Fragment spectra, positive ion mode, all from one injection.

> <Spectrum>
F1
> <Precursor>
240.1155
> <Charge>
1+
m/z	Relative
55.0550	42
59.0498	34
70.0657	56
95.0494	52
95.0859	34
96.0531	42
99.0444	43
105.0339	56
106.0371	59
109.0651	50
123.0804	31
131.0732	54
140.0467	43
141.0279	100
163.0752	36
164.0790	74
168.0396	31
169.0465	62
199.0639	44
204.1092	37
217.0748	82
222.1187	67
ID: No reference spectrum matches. Formula: undetermined. Fragments with one fitting formula: 95.0859 C7H11+, 70.0657 C4H8N+, 59.0498 C3H7O+, 55.0550 C4H7+. Possible markers: 70.0657 (proline immonium). Retention time: 2.9 min.

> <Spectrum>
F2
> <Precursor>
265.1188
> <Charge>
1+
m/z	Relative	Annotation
81.0705	44	C6H9+
93.0703	65	C7H9+
95.0495	61	C6H7O+
99.0445	93	C5H7O2+
105.0703	58	C8H9+
109.0650	50	C7H9O+
117.0701	58	C9H9+
119.0858	61	C9H11+
123.0806	44
135.0805	48	C9H11O+
145.0649	88	C10H9O+
147.0805	60	C10H11O+
159.0807	46	C11H11O+
159.1169	43	C12H15+
173.0597	89	C11H9O2+ loss of C2H8N2O2
187.1117	44
189.0911	43	C12H13O2+ loss of CH4N2O2
191.0703	77	C11H11O3+ loss of C2H6N2O
205.0858	86	C12H13O3+ loss of CH4N2O
205.1220	59
217.0858	54
247.1325	100
ID: Best ion formula, uncertain: C13H17N2O4+. Estimated probability 0.60. Retention time: 3.0 min.

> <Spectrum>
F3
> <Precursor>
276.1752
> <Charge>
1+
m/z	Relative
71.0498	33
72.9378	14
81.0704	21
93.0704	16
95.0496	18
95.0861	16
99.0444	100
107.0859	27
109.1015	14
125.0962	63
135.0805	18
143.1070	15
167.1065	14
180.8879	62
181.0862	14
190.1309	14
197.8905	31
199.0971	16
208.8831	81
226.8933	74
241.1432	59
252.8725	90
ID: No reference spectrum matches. Formula: undetermined. Fragments with one fitting formula: 109.1015 C8H13+, 95.0861 C7H11+, 93.0704 C7H9+, 81.0704 C6H9+, 71.0498 C4H7O+. Retention time: 3.0 min.

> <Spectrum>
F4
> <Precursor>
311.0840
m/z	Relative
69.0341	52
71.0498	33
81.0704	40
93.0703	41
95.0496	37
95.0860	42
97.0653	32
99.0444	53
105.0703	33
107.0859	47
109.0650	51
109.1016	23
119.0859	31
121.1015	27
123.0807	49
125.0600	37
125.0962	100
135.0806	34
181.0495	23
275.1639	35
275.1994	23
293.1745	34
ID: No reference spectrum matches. Tentative formulas, best first: C18H16O3P+ (87% of fragment height); C19H16ClO2+ (87% of fragment height). Fragments with one fitting formula: 119.0859 C9H11+, 109.1016 C8H13+, 107.0859 C8H11+, 105.0703 C8H9+, 95.0860 C7H11+, 93.0703 C7H9+, 81.0704 C6H9+, 71.0498 C4H7O+, 69.0341 C4H5O+. Retention time: 3.0 min.

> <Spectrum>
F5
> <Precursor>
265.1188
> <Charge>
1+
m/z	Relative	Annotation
85.0653	41	C5H9O+
93.0703	78	C7H9+
95.0495	50	C6H7O+
99.0444	95	C5H7O2+
105.0702	53	C8H9+
109.0650	50	C7H9O+
117.0700	50	C9H9+
119.0858	48	C9H11+
121.0649	42	C8H9O+
123.0806	45
135.0804	46	C9H11O+
145.0648	94	C10H9O+
147.0804	47	C10H11O+
161.0963	42	C11H13O+
173.0597	98	C11H9O2+ loss of C2H8N2O2
187.1118	50
189.0908	46	C12H13O2+ loss of CH4N2O2
191.0703	70	C11H11O3+ loss of C2H6N2O
205.0859	100	C12H13O3+ loss of CH4N2O
205.1220	62
217.0859	54
247.1323	89
ID: Best ion formula, uncertain: C13H17N2O4+. Estimated probability 0.60. Retention time: 3.0 min.

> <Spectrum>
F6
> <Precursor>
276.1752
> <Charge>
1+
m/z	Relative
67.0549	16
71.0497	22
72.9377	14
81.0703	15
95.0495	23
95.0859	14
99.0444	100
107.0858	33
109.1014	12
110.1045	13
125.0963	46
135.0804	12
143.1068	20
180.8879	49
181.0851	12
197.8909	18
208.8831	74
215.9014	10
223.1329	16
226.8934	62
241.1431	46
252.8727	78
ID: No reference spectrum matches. Formula: undetermined. Fragments with one fitting formula: 109.1014 C8H13+, 95.0859 C7H11+, 81.0703 C6H9+, 71.0497 C4H7O+, 67.0549 C5H7+. Retention time: 3.0 min.

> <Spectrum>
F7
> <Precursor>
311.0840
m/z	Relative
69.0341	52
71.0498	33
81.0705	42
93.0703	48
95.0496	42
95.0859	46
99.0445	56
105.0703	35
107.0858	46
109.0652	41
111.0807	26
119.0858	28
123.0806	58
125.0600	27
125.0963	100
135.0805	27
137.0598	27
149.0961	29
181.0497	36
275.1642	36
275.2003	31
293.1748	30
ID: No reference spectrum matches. Tentative formulas, best first: C18H16O3P+ (82% of fragment height); C19H16ClO2+ (82% of fragment height). Fragments with one fitting formula: 119.0858 C9H11+, 107.0858 C8H11+, 105.0703 C8H9+, 95.0859 C7H11+, 93.0703 C7H9+, 81.0705 C6H9+, 71.0498 C4H7O+, 69.0341 C4H5O+. Retention time: 3.0 min.

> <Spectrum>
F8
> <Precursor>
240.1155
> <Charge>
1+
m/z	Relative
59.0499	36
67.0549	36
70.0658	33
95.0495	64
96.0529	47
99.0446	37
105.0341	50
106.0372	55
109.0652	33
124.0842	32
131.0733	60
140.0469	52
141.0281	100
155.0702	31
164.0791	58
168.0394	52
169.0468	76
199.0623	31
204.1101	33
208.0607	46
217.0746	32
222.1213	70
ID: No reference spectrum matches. Formula: undetermined. Fragments with one fitting formula: 70.0658 C4H8N+, 67.0549 C5H7+, 59.0499 C3H7O+. Possible markers: 70.0658 (proline immonium). Retention time: 3.0 min.

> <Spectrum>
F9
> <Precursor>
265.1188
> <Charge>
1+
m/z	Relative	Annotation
85.0653	51	C5H9O+
93.0703	69	C7H9+
95.0496	51	C6H7O+
99.0444	100	C5H7O2+
105.0703	51	C8H9+
109.0650	61	C7H9O+
117.0701	58	C9H9+
119.0858	57	C9H11+
121.1012	45	C9H13+
123.0807	44
135.0806	44	C9H11O+
145.0649	88	C10H9O+
147.0805	41	C10H11O+
159.1167	41	C12H15+
161.0960	41	C11H13O+
173.0598	88	C11H9O2+ loss of C2H8N2O2
187.1117	42
191.0703	56	C11H11O3+ loss of C2H6N2O
205.0860	100	C12H13O3+ loss of CH4N2O
205.1223	60
217.0859	48
247.1324	93
ID: Best ion formula, uncertain: C13H17N2O4+. Estimated probability 0.60. Retention time: 3.0 min.

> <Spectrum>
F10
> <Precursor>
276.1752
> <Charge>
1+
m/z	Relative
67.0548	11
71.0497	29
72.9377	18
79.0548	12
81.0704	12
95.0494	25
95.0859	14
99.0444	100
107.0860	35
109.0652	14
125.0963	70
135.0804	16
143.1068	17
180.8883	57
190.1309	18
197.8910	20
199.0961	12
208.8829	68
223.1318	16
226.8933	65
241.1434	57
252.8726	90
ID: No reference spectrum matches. Formula: undetermined. Fragments with one fitting formula: 95.0859 C7H11+, 81.0704 C6H9+, 79.0548 C6H7+, 67.0548 C5H7+. Retention time: 3.0 min.

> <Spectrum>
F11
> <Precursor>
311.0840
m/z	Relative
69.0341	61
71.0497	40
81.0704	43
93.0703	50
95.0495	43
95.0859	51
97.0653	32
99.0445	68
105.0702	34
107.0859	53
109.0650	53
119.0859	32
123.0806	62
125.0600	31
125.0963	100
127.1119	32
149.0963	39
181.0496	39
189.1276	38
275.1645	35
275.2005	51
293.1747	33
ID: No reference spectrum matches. Tentative formulas, best first: C18H16O3P+ (77% of fragment height); C19H16ClO2+ (77% of fragment height). Fragments with one fitting formula: 119.0859 C9H11+, 107.0859 C8H11+, 105.0702 C8H9+, 95.0859 C7H11+, 93.0703 C7H9+, 81.0704 C6H9+, 71.0497 C4H7O+, 69.0341 C4H5O+. Retention time: 3.0 min.

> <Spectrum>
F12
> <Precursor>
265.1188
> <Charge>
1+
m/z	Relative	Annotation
85.0653	47	C5H9O+
93.0703	60	C7H9+
95.0496	50	C6H7O+
99.0445	86	C5H7O2+
105.0703	45	C8H9+
109.0651	43	C7H9O+
117.0701	51	C9H9+
119.0858	50	C9H11+
121.0650	35	C8H9O+
121.1014	37	C9H13+
123.0807	39
131.0856	36	C10H11+
135.0804	37	C9H11O+
145.0648	92	C10H9O+
147.0805	43	C10H11O+
173.0598	100	C11H9O2+ loss of C2H8N2O2
187.1117	34
191.0702	46	C11H11O3+ loss of C2H6N2O
205.0860	92	C12H13O3+ loss of CH4N2O
205.1222	51
217.0859	51
247.1327	81
ID: Best ion formula, uncertain: C13H17N2O4+. Estimated probability 0.60. Retention time: 3.0 min.

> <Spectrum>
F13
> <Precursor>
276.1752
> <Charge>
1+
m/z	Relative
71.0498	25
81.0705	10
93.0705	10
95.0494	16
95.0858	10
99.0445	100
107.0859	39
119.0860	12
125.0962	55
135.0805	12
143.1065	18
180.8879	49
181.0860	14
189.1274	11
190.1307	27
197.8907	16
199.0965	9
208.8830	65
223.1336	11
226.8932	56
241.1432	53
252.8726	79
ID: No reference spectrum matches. Formula: undetermined. Fragments with one fitting formula: 119.0860 C9H11+, 95.0858 C7H11+, 93.0705 C7H9+, 81.0705 C6H9+, 71.0498 C4H7O+. Retention time: 3.0 min.

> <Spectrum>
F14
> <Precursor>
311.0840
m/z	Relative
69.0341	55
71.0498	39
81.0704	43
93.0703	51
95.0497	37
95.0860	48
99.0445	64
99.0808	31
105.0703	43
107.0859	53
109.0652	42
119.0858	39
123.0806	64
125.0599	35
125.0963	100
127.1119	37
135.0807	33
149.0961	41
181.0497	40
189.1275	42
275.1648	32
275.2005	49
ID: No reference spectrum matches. Tentative formulas, best first: C18H16O3P+ (86% of fragment height); C19H16ClO2+ (86% of fragment height). If right, neutral C18H15O3P, [M+H]+. Assuming C18H16O3P+: assigned ions: 119.0858 C9H11+, 107.0859 C8H11+, 105.0703 C8H9+, 93.0703 C7H9+, 81.0704 C6H9+. Retention time: 3.0 min.

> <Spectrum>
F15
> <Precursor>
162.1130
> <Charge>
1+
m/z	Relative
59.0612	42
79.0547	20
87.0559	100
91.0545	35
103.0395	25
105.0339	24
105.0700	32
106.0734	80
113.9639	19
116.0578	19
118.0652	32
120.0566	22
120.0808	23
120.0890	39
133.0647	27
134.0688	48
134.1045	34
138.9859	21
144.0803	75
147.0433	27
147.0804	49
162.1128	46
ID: Composition C7H16NO3+; not identified further. Some main peaks are unassigned, so the spectrum may be mixed. Retention time: 3.0 min.

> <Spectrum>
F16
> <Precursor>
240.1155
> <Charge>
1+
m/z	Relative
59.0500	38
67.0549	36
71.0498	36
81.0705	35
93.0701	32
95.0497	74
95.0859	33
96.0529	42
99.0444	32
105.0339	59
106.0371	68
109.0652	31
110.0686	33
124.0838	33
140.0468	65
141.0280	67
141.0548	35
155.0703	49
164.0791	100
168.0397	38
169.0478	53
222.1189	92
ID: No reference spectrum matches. Formula: undetermined. Fragments with one fitting formula: 95.0859 C7H11+, 95.0497 C6H7O+, 93.0701 C7H9+, 81.0705 C6H9+, 71.0498 C4H7O+, 67.0549 C5H7+, 59.0500 C3H7O+. Retention time: 3.0 min.

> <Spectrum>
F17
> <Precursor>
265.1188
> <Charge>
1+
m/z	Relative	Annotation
85.0653	38	C5H9O+
93.0703	58	C7H9+
95.0496	46	C6H7O+
99.0445	77	C5H7O2+
105.0703	42	C8H9+
109.0651	42	C7H9O+
117.0701	53	C9H9+
119.0858	38	C9H11+
121.1013	32	C9H13+
123.0807	33
145.0649	94	C10H9O+
147.0804	34	C10H11O+
159.0804	30	C11H11O+
161.0961	30	C11H13O+
173.0597	100	C11H9O2+ loss of C2H8N2O2
187.1118	32
190.0624	34	C11H10O3+•
191.0704	38	C11H11O3+ loss of C2H6N2O
205.0859	95	C12H13O3+ loss of CH4N2O
205.1222	48
217.0859	57
247.1326	67
ID: Best ion formula, uncertain: C13H17N2O4+. Estimated probability 0.60. Retention time: 3.0 min.

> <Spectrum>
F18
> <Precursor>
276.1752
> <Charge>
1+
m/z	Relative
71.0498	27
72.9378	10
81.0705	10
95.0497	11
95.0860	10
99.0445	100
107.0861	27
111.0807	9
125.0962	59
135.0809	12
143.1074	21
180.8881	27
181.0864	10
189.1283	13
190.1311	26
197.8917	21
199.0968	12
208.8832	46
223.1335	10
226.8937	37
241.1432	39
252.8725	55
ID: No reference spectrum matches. Formula: undetermined. Fragments with one fitting formula: 143.1074 C8H15O2+, 95.0860 C7H11+, 81.0705 C6H9+, 71.0498 C4H7O+. Retention time: 3.0 min.

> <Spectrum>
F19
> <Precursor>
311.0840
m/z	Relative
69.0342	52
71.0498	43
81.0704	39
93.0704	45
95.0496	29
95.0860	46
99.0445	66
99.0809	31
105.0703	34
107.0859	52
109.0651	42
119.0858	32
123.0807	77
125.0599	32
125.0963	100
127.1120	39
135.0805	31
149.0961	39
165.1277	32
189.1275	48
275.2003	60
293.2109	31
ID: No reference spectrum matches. Formula: undetermined. Fragments with one fitting formula: 119.0858 C9H11+, 107.0859 C8H11+, 105.0703 C8H9+, 95.0860 C7H11+, 93.0704 C7H9+, 81.0704 C6H9+, 71.0498 C4H7O+, 69.0342 C4H5O+. Retention time: 3.0 min.

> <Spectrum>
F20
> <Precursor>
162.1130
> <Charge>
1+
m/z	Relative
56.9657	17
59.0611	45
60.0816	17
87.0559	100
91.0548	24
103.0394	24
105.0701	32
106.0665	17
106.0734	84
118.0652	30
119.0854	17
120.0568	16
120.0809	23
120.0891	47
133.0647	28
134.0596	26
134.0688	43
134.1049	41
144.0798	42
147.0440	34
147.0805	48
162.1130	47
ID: Composition C7H16NO3+; not identified further. Some main peaks are unassigned, so the spectrum may be mixed. Retention time: 3.0 min.

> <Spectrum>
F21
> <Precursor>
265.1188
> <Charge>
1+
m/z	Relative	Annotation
85.0653	29	C5H9O+
93.0704	38	C7H9+
95.0496	27	C6H7O+
99.0445	58	C5H7O2+
105.0702	30	C8H9+
109.0651	28	C7H9O+
115.0545	25	C9H7+
117.0701	49	C9H9+
119.0858	28	C9H11+
121.1014	25	C9H13+
123.0807	25
135.0806	25	C9H11O+
145.0648	94	C10H9O+
147.0805	25	C10H11O+
173.0598	100	C11H9O2+ loss of C2H8N2O2
187.1118	24
190.0624	41	C11H10O3+•
191.0702	27	C11H11O3+ loss of C2H6N2O
205.0859	96	C12H13O3+ loss of CH4N2O
205.1221	30
217.0859	64
247.1329	48
ID: Best ion formula, uncertain: C13H17N2O4+. Estimated probability 0.60. Retention time: 3.0 min.

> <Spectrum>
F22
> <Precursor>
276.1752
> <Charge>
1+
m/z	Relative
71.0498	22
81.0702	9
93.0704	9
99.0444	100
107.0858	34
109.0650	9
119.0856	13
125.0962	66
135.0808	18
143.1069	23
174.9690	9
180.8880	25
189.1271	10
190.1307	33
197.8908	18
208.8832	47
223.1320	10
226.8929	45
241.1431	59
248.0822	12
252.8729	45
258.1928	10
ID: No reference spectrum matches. Formula: undetermined. Fragments with one fitting formula: 119.0856 C9H11+, 93.0704 C7H9+, 81.0702 C6H9+, 71.0498 C4H7O+. Retention time: 3.0 min.

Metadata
Source given for the study: chemicals
Acquired on: Q Exactive Plus
This injection: material: hydroxybupropion; setting: Metal surface; time: 40320 min; dose: 0.00001 uM
Data set: Swabbing Project Massive Documents data
Keywords: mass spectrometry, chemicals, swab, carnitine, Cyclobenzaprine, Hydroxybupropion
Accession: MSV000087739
